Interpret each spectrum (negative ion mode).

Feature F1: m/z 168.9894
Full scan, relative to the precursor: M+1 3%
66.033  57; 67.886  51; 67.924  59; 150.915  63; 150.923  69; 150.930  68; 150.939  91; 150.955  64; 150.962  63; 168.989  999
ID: Likely inorganic or metal-containing ion. Estimated probability 0.65. tR 445 s. Collision energy 25.

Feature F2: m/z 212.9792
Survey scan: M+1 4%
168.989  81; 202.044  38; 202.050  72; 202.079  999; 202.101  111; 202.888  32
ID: Ion formula C4F7O2-; adduct and structure open. Some main peaks are unassigned, so the spectrum may be mixed. tR 454 s. Collision energy 25.

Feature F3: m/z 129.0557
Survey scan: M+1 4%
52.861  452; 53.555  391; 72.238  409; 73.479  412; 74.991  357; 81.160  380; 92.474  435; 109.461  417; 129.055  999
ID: Ion formula C6H9O3-; adduct and structure open. This scan alone may not settle the call. Some main peaks are unassigned, so the spectrum may be mixed. tR 465 s. Collision energy 25.

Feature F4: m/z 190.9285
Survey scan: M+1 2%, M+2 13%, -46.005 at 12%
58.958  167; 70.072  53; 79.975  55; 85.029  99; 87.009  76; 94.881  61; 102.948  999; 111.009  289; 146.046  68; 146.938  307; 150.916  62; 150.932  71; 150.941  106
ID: Likely inorganic or metal-containing ion. Estimated probability 0.80. tR 408 s. Collision energy 25.

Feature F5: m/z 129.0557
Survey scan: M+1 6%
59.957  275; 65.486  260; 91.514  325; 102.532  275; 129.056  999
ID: Ion formula C6H9O3-; adduct and structure open. This scan alone may not settle the call. Some main peaks are unassigned, so the spectrum may be mixed. tR 390 s. Collision energy 25.

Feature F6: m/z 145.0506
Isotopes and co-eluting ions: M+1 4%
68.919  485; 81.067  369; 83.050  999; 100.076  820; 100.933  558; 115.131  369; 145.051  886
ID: Ion formula C6H9O4-; adduct and structure open. tR 425 s. Collision energy 25.

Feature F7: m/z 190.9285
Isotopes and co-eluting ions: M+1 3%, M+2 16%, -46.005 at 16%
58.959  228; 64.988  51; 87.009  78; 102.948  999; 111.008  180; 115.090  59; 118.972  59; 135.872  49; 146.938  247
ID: Likely inorganic or metal-containing ion. Estimated probability 0.80. tR 464 s. Collision energy 25.

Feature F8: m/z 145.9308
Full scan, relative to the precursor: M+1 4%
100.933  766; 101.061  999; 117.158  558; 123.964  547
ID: Likely inorganic or metal-containing ion. This scan alone may not settle the call. Estimated probability 0.78. tR 463 s. Collision energy 25.

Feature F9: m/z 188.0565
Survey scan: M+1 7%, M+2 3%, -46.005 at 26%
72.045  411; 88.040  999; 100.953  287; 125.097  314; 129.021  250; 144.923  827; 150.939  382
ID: Ion formula C7H10NO5-; adduct and structure open. Some main peaks are unassigned, so the spectrum may be mixed. tR 399 s. Collision energy 25.

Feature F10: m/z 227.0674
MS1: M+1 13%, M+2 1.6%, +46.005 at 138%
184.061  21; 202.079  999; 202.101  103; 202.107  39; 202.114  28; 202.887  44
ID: Best ion formula, uncertain: C9H11N2O5-. Some main peaks are unassigned, so the spectrum may be mixed. tR 408 s. Collision energy 25.

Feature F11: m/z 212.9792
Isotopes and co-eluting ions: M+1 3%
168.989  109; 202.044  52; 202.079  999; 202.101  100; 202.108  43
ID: Ion formula C4F7O2-; adduct and structure open. Some main peaks are unassigned, so the spectrum may be mixed. tR 417 s. Collision energy 25.

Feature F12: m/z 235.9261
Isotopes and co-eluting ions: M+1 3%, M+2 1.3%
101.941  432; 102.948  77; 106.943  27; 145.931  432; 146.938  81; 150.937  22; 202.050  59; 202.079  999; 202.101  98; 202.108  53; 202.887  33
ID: Likely inorganic or metal-containing ion. Estimated probability 0.80. tR 418 s. Collision energy 25.

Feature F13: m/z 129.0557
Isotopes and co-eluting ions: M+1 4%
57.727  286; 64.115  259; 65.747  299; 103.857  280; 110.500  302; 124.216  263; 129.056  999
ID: Ion formula C6H9O3-; adduct and structure open. This scan alone may not settle the call. Some main peaks are unassigned, so the spectrum may be mixed. tR 417 s. Collision energy 25.

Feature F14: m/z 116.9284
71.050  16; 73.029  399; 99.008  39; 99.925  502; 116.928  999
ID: Unknown. tR 399 s. Collision energy 25.

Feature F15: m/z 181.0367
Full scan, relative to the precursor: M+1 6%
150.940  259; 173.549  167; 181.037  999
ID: Ion formula C6H5N4O3-; adduct and structure open. This scan alone may not settle the call. tR 488 s. Collision energy 25.

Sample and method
Species: Homo sapiens
MS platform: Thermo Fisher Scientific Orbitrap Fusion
Run details: extract: methanol; material: infant stool; clinical group: maternal vitamin D deficient (25-D <20 ng/mL); chromatography: Reversed phase; Phenomenex Luna C18 (100 mm x 1 mm, 3-micron, 100 angstrom Pore); vitamin d status: Low; sample source: Infant Stool MS Ionization
Data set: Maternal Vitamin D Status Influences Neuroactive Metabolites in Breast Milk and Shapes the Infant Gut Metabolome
